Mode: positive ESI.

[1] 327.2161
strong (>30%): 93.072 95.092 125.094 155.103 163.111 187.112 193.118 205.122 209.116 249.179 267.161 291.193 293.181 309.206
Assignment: Best ion formula, uncertain: C18H31O5+. Much of the strong signal is not assigned to this ion. Eluted at 4.3 min.

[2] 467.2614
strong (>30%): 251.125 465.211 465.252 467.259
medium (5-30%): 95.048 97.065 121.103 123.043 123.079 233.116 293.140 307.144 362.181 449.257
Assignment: Best ion formula, uncertain: C23H40NaO8+. The call may need more than this one scan. Eluted at 4.3 min.

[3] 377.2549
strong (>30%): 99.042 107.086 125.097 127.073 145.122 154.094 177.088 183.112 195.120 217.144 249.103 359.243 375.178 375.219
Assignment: The ion is C19H37O7+. This scan alone may not settle the call. Eluted at 4.3 min.

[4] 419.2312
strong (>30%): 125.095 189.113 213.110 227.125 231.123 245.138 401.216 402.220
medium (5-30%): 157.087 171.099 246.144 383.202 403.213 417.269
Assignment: Low-mass fragments fit 157.087 C8H13O3+. Eluted at 4.3 min.

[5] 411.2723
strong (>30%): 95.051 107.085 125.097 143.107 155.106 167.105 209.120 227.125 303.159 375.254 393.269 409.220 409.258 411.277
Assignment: Best ion formula, uncertain: C23H39O6+. This scan alone may not settle the call. Eluted at 4.3 min.

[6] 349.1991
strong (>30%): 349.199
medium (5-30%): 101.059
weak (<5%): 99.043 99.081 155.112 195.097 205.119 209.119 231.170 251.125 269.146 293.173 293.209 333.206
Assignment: Best ion formula, uncertain: C18H30NaO5+. Another ion of the same compound would help confirm this. Eluted at 4.4 min.

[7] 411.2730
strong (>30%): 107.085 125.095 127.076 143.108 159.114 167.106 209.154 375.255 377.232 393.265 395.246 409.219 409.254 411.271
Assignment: Best ion formula, uncertain: C23H39O6+. This scan alone may not settle the call. Eluted at 4.4 min.

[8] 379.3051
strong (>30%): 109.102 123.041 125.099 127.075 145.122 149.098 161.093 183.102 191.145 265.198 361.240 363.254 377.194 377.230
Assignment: Best ion formula, uncertain: C20H43O6+. This scan alone may not settle the call. Much of the strong signal is not assigned to this ion. Eluted at 4.4 min.

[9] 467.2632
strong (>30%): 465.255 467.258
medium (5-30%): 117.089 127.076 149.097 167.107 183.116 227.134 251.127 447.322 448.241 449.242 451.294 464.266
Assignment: Low-mass fragments fit 149.097 C10H13O+, 127.076 C7H11O2+. Eluted at 4.4 min.

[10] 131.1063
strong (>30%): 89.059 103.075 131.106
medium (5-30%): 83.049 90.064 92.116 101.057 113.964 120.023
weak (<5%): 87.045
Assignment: The ion is C7H15O2+. This scan alone may not settle the call. Eluted at 4.4 min.

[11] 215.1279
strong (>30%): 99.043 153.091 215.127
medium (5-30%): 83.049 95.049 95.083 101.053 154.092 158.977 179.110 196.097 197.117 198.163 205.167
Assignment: Best ion formula, uncertain: C11H19O4+. Confidence 0.83. Eluted at 4.4 min.
Peak assignments: m/z 83.049 C5H7O+ loss of C6H12O3 | m/z 95.049 C6H7O+ loss of C5H12O3 | m/z 153.091 C9H13O2+ loss of C2H6O2 | m/z 197.117 C11H17O3+ loss of H2O | m/z 215.127 precursor

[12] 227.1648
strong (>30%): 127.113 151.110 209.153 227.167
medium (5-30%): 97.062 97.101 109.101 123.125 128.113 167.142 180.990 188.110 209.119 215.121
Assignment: The ion is C13H23O3+. This scan alone may not settle the call. Eluted at 4.4 min.

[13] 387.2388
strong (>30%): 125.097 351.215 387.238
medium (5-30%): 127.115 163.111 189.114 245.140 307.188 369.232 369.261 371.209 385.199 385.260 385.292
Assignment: Best ion formula, uncertain: C20H35O7+. Eluted at 4.4 min.

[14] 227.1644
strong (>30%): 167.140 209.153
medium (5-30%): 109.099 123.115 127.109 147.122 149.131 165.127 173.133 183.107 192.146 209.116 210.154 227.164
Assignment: Mass differences fit H2O to 209.153, 3 H2O to 173.133. Eluted at 4.4 min.

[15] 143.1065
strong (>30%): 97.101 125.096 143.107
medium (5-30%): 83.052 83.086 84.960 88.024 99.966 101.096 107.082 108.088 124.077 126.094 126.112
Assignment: The ion is C8H15O2+. Eluted at 4.4 min.

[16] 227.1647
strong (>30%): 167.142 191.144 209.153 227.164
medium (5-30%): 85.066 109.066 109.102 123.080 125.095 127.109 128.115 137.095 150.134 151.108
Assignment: The ion is C13H23O3+. Eluted at 4.4 min.

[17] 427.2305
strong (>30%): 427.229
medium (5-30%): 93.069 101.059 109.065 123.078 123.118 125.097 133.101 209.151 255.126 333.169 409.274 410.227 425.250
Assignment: The ion is C20H36NaO8+. Class: Fatty Acyls. Another ion of the same compound would help confirm this. Confidence 0.93. Eluted at 4.5 min.
Peak assignments: m/z 93.069 C7H9+ | m/z 101.059 C5H9O2+ | m/z 109.065 C7H9O+ | m/z 123.078 C6H12NaO+ | m/z 125.097 C8H13O+ | m/z 133.101 C10H13+ | m/z 209.151 C11H22NaO2+ | m/z 427.229 precursor

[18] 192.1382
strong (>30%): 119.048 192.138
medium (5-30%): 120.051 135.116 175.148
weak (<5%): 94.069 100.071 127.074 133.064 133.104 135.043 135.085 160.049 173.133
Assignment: The ion is C12H18NO+. Eluted at 4.5 min.

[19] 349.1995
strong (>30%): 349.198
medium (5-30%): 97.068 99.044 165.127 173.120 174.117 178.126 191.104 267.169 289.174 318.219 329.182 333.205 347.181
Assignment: Best ion formula, uncertain: C18H30NaO5+. Another ion of the same compound would help confirm this. Eluted at 4.5 min.

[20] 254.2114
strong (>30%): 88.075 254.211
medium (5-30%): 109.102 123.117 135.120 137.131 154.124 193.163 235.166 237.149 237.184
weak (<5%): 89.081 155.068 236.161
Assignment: The ion is C15H28NO2+. Eluted at 4.5 min.

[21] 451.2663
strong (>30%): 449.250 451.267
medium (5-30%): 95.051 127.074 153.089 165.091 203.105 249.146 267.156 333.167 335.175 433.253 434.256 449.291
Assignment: Mass differences fit H2O to 433.253. Eluted at 4.5 min.

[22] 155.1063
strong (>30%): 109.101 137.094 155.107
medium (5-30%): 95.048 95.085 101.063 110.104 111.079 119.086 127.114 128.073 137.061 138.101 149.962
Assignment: C9H15O2+; most likely C9H14O2 as [M+H]+. No structure assigned. This scan alone may not settle the call. Confidence 0.91. Eluted at 4.5 min.
Peak assignments: m/z 95.048 C6H7O+ loss of C3H8O | m/z 95.085 C7H11+ loss of C2H4O2 | m/z 109.101 C8H13+ loss of CH2O2 | m/z 119.086 C9H11+ loss of 2 H2O | m/z 155.107 precursor
Possible structures for C9H14O2 [M+H]+ (probability): 0.34 4-methyl-2-propan-2-yl-2,3-dihydropyran-6-one, CC1=CC(=O)OC(C(C)C)C1 | 0.14 2-nonen-4-olide, CCCCCC1C=CC(=O)O1 | 0.03 2-butan-2-yl-2,3-dihydropyran-6-one, CCC(C)C1CC=CC(=O)O1 | 0.03 2-butyl-3-methyl-2H-furan-5-one, CCCCC1OC(=O)C=C1C | 0.03 2-(3-methylcyclohexen-1-yl)acetic acid, CC1C=C(CC(=O)O)CCC1 | 0.43 other

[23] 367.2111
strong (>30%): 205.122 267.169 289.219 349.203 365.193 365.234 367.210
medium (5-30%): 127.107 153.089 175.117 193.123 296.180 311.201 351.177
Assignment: Best ion formula, uncertain: C20H31O6+. This scan alone may not settle the call. Much of the strong signal is not assigned to this ion. Eluted at 4.5 min.

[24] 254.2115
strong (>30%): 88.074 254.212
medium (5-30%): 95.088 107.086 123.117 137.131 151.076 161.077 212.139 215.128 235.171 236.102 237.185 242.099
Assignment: The ion is C15H28NO2+. Eluted at 4.5 min.

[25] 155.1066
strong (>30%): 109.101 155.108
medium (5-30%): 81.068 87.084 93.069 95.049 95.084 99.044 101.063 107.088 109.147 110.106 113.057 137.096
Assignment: The ion is C9H15O2+. This scan alone may not settle the call. Confidence 0.98. Eluted at 4.5 min.
Peak assignments: m/z 93.069 C7H9+ loss of C2H6O2 | m/z 95.049 C6H7O+ loss of C3H8O | m/z 99.044 C5H7O2+ loss of C4H8 | m/z 109.101 C8H13+ loss of CH2O2 | m/z 137.096 C9H13O+ loss of H2O | m/z 155.108 precursor
Possible structures for C9H14O2 [M+H]+ (probability): 0.04 CC1(C)CCC2CC(=O)OC21 | 0.04 5-pentyl-3H-furan-2-one, CCCCCC1=CCC(=O)O1 | 0.03 5-[(Z)-pent-2-enyl]oxolan-2-one, CCC=CCC1CCC(=O)O1 | 0.89 other

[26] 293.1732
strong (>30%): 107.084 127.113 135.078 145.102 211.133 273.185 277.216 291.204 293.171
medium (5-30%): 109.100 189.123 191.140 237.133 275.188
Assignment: Best ion formula, uncertain: C15H26NaO4+. Eluted at 4.6 min.

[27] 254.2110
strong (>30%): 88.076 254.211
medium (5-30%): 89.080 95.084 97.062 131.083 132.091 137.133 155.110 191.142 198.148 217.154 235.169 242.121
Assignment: Best ion formula, uncertain: C15H28NO2+. Eluted at 4.6 min.

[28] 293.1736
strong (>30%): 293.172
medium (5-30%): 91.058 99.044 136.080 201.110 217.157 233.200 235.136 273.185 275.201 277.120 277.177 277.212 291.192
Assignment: Best ion formula, uncertain: C15H26NaO4+. This scan alone may not settle the call. Much of the strong signal is not assigned to this ion. Eluted at 4.6 min.

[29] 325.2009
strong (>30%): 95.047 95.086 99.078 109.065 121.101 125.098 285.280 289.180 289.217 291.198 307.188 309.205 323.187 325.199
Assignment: Best ion formula, uncertain: C18H29O5+. Eluted at 4.6 min.

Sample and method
Listed for the study as a whole: Homo sapiens, environmental samples
Instrument: maXis
Study design: Untargeted MS/MS of swabs from human skin (hand) and from surfaces in their homes (walls and floors of living room, bedroom, kitchen, bathroom) in Amazon cities. The design allows comparing body skin with house surfaces and surfaces between rooms and cities.
Preparation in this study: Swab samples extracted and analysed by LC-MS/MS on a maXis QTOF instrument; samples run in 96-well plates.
Material: house floor surface
Data set: Amazon skin and environmental samples
Tags: Amazon, skin, environment
